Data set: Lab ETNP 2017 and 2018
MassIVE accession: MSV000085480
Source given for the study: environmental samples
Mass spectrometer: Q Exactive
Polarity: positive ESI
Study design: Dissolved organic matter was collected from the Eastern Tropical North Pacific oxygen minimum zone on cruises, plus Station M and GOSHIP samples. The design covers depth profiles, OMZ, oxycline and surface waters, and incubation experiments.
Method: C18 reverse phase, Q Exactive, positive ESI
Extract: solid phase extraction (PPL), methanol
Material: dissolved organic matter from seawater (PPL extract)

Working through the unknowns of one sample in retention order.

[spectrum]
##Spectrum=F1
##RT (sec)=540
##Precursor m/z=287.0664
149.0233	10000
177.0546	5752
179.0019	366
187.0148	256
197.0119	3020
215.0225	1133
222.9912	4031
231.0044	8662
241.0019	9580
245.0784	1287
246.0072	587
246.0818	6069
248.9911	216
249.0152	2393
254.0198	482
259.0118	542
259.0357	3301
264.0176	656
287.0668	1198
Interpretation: Losses from the precursor: C2H4 to 259.0357, C4H8 to 231.0044. Formula: undetermined. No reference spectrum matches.

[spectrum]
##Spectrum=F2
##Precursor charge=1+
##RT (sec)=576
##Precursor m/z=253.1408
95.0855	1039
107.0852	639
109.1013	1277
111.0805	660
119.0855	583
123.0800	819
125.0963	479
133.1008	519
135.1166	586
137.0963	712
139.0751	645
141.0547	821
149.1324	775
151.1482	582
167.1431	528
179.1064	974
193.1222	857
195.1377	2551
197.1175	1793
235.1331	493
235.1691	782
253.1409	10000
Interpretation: Ion formula probably C12H22NaO4+. Confidence 0.55.
Peak assignments: 95.0855 = C7H11+; 107.0852 = C8H11+; 109.1013 = C8H13+; 111.0805 = C7H11O+; 119.0855 = C9H11+; 123.0800 = C8H11O+; 125.0963 = C8H13O+; 133.1008 = C10H13+; 135.1166 = C10H15+; 137.0963 = C9H13O+; 139.0751 = C8H11O2+; 141.0547 = C7H9O3+; 149.1324 = C11H17+; 151.1482 = C11H19+; 167.1431 = C11H19O+ (CH3NaO3 lost); 179.1064 = C11H15O2+ (CH7NaO2 lost); 193.1222 = C12H17O2+ (H5NaO2 lost); 195.1377 = C12H19O2+ (H3NaO2 lost); 197.1175 = C11H17O3+ (CH5NaO lost); 253.1409 = C12H22NaO4+ (precursor)
Candidates for C12H22O4 [M+Na]+, with the chance of each: Dodecanedioic acid, O=C(O)CCCCCCCCCCC(=O)O 0.30; other 0.70

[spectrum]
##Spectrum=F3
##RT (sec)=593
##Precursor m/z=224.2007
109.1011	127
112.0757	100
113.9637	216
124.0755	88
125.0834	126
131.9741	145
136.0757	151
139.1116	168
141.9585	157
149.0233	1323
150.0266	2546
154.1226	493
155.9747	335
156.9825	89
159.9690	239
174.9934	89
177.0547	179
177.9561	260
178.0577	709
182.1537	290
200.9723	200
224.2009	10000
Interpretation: Ion formula probably C14H26NO+.

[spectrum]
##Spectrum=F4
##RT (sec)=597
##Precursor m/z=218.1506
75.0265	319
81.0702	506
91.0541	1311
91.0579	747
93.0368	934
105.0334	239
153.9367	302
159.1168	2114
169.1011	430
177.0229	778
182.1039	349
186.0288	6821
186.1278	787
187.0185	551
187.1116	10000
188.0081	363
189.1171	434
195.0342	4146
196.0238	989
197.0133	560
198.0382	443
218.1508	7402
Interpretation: Low-mass fragments fit 81.0702 C6H9+. Formula: undetermined. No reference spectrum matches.

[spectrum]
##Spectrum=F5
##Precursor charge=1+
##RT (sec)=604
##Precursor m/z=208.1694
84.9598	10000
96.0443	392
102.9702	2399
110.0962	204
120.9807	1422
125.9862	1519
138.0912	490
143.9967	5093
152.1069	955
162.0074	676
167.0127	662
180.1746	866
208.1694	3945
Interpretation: The ion is C13H22NO+. Another ion of the same compound would help confirm this. Some main peaks are unassigned, so the spectrum may be mixed.

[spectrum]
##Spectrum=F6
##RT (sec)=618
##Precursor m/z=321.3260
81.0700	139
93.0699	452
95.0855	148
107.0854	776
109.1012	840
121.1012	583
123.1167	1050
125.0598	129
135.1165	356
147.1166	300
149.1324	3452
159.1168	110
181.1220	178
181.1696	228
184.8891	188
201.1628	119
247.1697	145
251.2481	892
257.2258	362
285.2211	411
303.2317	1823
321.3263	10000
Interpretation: Ion formula probably C21H41N2+. Confidence 0.60.
Peak assignments: 81.0700 = C6H9+; 93.0699 = C7H9+; 95.0855 = C7H11+; 107.0854 = C8H11+; 109.1012 = C8H13+; 121.1012 = C9H13+; 123.1167 = C9H15+; 135.1165 = C10H15+; 147.1166 = C11H15+; 149.1324 = C11H17+; 181.1696 = C11H21N2+; 251.2481 = C16H31N2+ (C5H10 lost); 321.3263 = C21H41N2+ (precursor)

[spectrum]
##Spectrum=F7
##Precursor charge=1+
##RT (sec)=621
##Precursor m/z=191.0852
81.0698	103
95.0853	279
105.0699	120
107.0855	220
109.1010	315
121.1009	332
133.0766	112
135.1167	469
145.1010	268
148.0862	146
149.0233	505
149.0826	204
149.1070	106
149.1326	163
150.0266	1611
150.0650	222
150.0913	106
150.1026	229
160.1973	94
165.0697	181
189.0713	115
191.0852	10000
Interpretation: Low-mass fragments fit 95.0853 C7H11+, 81.0698 C6H9+. Formula: undetermined. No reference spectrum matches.

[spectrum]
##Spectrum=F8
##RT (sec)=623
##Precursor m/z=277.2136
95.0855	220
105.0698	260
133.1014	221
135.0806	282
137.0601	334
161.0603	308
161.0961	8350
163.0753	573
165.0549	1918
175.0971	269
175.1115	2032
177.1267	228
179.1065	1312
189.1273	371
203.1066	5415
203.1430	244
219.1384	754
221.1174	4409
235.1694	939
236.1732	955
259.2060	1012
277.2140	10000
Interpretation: The ion is C16H30NaO2+. Another ion of the same compound would help confirm this. Some main peaks are unassigned, so the spectrum may be mixed.

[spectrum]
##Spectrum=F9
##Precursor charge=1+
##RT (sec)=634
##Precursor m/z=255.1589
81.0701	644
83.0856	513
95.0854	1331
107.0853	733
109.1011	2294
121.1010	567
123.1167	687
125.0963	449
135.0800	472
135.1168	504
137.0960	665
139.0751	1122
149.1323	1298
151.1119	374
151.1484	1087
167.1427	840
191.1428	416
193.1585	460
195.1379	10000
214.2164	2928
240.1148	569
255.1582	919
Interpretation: Likely formula C14H22O4 ([M+H]+, ion C14H23O4+). Confidence 0.87.
Peak assignments: 81.0701 = C6H9+; 83.0856 = C6H11+; 95.0854 = C7H11+; 107.0853 = C8H11+; 109.1011 = C8H13+; 121.1010 = C9H13+; 123.1167 = C9H15+; 125.0963 = C8H13O+; 135.0800 = C9H11O+; 135.1168 = C10H15+; 137.0960 = C9H13O+; 139.0751 = C8H11O2+; 149.1323 = C11H17+; 151.1484 = C11H19+; 167.1427 = C11H19O+ (C3H4O3 lost); 191.1428 = C13H19O+ (CH2O2 + H2O lost); 193.1585 = C13H21O+ (CH2O3 lost); 195.1379 = C12H19O2+ (C2H4O2 lost); 255.1582 = C14H23O4+ (precursor)

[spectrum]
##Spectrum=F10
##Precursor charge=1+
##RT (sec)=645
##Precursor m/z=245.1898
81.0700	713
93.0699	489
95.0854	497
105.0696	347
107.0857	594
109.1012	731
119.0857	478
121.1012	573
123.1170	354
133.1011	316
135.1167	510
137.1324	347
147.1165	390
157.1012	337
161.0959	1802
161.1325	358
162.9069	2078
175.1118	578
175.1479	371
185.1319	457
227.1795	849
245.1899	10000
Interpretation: The ion is C17H25O+. Confidence 1.00.
Peak assignments: 81.0700 = C6H9+; 93.0699 = C7H9+; 95.0854 = C7H11+; 105.0696 = C8H9+; 107.0857 = C8H11+; 109.1012 = C8H13+; 119.0857 = C9H11+; 121.1012 = C9H13+; 123.1170 = C9H15+; 133.1011 = C10H13+; 135.1167 = C10H15+; 137.1324 = C10H17+; 147.1165 = C11H15+ (C6H10O lost); 157.1012 = C12H13+ (C5H12O lost); 161.0959 = C11H13O+ (C6H12 lost); 161.1325 = C12H17+ (C5H8O lost); 175.1118 = C12H15O+ (C5H10 lost); 175.1479 = C13H19+ (C4H6O lost); 185.1319 = C14H17+ (C3H8O lost); 227.1795 = C17H23+ (H2O lost); 245.1899 = C17H25O+ (precursor)

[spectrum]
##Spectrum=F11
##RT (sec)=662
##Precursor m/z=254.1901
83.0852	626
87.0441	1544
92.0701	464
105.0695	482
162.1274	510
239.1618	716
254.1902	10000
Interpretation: Ion formula probably C18H24N+.

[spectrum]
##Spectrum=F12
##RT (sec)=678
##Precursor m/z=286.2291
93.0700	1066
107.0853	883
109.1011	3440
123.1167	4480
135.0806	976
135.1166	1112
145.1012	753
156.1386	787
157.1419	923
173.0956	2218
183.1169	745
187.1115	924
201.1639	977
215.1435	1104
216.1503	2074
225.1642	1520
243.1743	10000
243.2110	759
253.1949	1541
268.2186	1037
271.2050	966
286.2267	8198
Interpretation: Losses from the precursor: H2O to 268.2186. Low-mass fragments fit 145.1012 C11H13+, 135.1166 C10H15+, 123.1167 C9H15+, 109.1011 C8H13+, 107.0853 C8H11+, 93.0700 C7H9+. Formula: undetermined. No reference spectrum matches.

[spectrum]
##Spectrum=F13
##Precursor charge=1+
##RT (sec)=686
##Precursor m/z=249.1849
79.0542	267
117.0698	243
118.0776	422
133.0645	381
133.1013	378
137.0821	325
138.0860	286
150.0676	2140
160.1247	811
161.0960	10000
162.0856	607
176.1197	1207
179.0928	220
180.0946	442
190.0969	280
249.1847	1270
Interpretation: Likely formula C16H24O2 ([M+H]+, ion C16H25O2+). Confidence 0.83.
Peak assignments: 150.0676 = C9H10O2+•; 161.0960 = C11H13O+ (C5H12O lost); 176.1197 = C12H16O+•; 249.1847 = C16H25O2+ (precursor)

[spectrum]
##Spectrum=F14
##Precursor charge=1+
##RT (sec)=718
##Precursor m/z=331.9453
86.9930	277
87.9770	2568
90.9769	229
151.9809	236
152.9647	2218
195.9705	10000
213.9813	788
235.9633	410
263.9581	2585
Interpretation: Likely inorganic or metal-containing ion. Confidence 0.80.

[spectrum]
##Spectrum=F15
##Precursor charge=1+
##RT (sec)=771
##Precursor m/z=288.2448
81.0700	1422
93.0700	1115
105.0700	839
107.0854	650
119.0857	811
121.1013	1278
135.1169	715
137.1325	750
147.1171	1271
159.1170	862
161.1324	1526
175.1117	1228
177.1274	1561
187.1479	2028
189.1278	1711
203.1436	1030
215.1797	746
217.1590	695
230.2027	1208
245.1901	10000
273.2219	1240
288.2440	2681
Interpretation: Low-mass fragments fit 161.1324 C12H17+, 159.1170 C12H15+, 147.1171 C11H15+, 137.1325 C10H17+, 135.1169 C10H15+, 121.1013 C9H13+, 119.0857 C9H11+, 107.0854 C8H11+, 105.0700 C8H9+, 93.0700 C7H9+, 81.0700 C6H9+. Formula: undetermined. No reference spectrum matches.

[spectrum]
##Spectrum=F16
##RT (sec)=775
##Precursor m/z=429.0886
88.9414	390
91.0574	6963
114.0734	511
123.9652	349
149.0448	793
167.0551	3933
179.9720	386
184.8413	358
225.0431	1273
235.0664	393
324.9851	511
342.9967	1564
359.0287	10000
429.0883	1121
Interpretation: Likely siloxane background ion. Confidence 0.95.

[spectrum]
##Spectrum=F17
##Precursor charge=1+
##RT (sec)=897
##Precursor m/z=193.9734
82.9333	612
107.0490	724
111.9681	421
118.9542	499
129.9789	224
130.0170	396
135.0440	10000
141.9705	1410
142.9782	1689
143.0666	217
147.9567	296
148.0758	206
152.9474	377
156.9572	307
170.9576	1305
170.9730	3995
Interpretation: Likely inorganic or metal-containing ion. Confidence 0.80.
